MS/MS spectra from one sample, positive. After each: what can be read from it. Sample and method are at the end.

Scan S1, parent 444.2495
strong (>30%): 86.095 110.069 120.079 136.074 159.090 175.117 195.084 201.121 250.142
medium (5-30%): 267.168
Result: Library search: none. Formula candidates: C21H38N3O5S+ (100% of fragment height). By mass alone: 86.095 C5H12N+. RT = 3.7 min

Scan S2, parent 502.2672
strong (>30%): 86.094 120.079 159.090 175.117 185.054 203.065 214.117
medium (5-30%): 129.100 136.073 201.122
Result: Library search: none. No confident formula. By mass alone: 86.094 C5H12N+. RT = 3.7 min

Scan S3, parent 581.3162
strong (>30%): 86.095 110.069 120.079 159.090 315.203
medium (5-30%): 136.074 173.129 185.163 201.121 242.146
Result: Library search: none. No confident formula. By mass alone: 86.095 C5H12N+. RT = 3.7 min

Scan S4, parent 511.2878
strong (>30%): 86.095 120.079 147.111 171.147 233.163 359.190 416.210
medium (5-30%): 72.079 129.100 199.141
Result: Likely formula C26H40N4O5 ([M+Na]+, ion C26H40N4NaO5+). Class: Polypeptides. Another ion of the same compound would help confirm this. Estimated probability 0.86. RT = 3.7 min

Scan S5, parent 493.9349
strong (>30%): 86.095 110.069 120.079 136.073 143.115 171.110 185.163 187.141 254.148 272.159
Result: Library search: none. No confident formula. By mass alone: 86.095 C5H12N+. RT = 3.7 min

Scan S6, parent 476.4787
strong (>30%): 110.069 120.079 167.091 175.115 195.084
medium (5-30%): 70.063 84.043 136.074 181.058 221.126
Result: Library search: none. No confident formula. By mass alone: 70.063 C4H8N+. RT = 3.8 min

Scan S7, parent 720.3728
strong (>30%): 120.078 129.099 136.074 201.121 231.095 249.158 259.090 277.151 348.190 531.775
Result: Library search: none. No confident formula. RT = 3.8 min

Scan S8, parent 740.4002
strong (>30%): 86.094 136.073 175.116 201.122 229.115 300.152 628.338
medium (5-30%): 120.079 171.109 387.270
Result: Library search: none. No confident formula. By mass alone: 86.094 C5H12N+. RT = 3.8 min

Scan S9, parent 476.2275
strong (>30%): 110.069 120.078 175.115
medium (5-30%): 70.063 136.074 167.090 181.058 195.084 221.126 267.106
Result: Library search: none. No confident formula. By mass alone: 70.063 C4H8N+. RT = 3.8 min

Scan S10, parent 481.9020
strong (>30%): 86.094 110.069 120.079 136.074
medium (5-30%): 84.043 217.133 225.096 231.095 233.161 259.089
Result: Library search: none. No confident formula. By mass alone: 86.094 C5H12N+. RT = 3.8 min

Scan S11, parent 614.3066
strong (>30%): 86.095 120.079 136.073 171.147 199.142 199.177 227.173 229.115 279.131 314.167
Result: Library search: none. No confident formula. By mass alone: 86.095 C5H12N+. RT = 3.8 min

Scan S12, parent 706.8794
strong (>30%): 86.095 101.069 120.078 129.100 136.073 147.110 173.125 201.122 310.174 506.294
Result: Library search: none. No confident formula. By mass alone: 147.110 C6H15N2O2+, 101.069 C4H9N2O+, 86.095 C5H12N+. RT = 3.8 min

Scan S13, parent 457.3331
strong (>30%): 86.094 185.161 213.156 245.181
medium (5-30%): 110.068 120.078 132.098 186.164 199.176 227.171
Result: Likely formula C23H44N4O5 ([M+H]+, ion C23H45N4O5+). Estimated probability 0.97. RT = 3.8 min

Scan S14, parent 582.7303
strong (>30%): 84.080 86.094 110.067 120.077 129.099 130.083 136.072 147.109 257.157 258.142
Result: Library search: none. No confident formula. By mass alone: 86.094 C5H12N+, 84.080 C5H10N+. RT = 3.8 min

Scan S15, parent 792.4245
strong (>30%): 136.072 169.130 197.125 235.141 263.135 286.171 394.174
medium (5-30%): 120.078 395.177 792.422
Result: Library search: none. No confident formula. RT = 3.8 min

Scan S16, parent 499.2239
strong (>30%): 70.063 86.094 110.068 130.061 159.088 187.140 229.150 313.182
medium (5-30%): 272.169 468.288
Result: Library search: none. No confident formula. By mass alone: 70.063 C4H8N+. RT = 3.8 min

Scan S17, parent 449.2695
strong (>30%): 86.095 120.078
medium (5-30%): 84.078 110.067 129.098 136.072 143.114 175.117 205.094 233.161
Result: Likely formula C23H36N4O5 ([M+H]+, ion C23H37N4O5+). This scan alone may not settle the call. Estimated probability 0.76. RT = 3.9 min

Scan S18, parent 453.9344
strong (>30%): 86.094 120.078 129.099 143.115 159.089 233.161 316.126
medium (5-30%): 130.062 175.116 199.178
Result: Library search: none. No confident formula. RT = 3.9 min

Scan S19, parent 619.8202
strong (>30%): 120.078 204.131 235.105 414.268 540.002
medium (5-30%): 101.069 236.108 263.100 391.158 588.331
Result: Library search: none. No confident formula. By mass alone: 101.069 C4H9N2O+. RT = 3.9 min

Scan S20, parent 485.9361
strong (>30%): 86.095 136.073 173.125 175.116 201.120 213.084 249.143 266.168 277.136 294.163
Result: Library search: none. No confident formula. By mass alone: 86.095 C5H12N+. RT = 3.9 min

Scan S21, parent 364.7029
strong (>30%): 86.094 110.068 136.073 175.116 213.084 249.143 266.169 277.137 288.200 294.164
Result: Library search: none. No confident formula. By mass alone: 86.094 C5H12N+. RT = 3.9 min

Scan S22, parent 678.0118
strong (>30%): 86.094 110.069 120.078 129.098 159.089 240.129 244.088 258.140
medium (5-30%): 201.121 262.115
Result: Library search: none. No confident formula. By mass alone: 86.094 C5H12N+. RT = 3.9 min

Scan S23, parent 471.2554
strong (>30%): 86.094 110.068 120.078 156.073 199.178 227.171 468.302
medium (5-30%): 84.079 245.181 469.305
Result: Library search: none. No confident formula. By mass alone: 86.094 C5H12N+, 84.079 C5H10N+. RT = 3.9 min

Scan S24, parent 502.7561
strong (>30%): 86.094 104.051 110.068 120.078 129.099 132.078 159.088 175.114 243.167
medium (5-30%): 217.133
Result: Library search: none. No confident formula. RT = 3.9 min

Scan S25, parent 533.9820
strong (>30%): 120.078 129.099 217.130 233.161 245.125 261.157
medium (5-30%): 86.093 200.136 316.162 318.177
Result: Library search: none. No confident formula. RT = 4.0 min

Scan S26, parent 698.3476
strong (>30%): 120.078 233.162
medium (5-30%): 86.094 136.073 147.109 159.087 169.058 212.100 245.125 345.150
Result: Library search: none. No confident formula. RT = 4.0 min

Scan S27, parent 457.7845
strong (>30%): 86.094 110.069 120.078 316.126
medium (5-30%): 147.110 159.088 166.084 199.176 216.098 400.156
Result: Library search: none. No confident formula. By mass alone: 147.110 C6H15N2O2+, 86.094 C5H12N+. RT = 4.0 min

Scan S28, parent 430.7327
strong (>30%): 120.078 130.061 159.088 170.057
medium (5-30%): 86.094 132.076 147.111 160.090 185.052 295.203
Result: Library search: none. No confident formula. By mass alone: 86.094 C5H12N+. RT = 4.0 min

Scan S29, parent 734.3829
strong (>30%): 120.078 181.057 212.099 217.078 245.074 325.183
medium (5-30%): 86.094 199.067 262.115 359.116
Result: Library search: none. No confident formula. By mass alone: 86.094 C5H12N+. RT = 4.0 min

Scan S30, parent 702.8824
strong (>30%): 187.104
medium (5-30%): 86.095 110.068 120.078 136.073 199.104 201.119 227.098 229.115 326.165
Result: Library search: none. No confident formula. By mass alone: 86.095 C5H12N+. RT = 4.0 min

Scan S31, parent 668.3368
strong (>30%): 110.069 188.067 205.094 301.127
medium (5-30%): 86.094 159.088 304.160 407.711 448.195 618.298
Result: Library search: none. No confident formula. By mass alone: 86.094 C5H12N+. RT = 4.1 min

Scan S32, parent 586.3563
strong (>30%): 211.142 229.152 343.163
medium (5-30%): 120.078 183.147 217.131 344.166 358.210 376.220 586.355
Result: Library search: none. No confident formula. RT = 4.1 min

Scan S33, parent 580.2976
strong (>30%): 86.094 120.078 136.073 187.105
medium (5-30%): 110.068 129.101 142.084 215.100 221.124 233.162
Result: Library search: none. No confident formula. RT = 4.1 min

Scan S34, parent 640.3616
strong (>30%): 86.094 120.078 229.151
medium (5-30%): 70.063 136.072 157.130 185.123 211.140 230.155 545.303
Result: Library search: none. No confident formula. By mass alone: 86.094 C5H12N+, 70.063 C4H8N+. RT = 4.1 min

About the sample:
Species: Mus musculus
Acquired on: maXis
Run details: sex: female; method: C18 reverse phase, positive ESI, Bruker maXis Impact; treatment: Salmonella infection; extract: 50% methanol; material: feces; health: unhealthy (Salmonella infected); time: day 15
Title: SEED - Mouse Fecal Samples
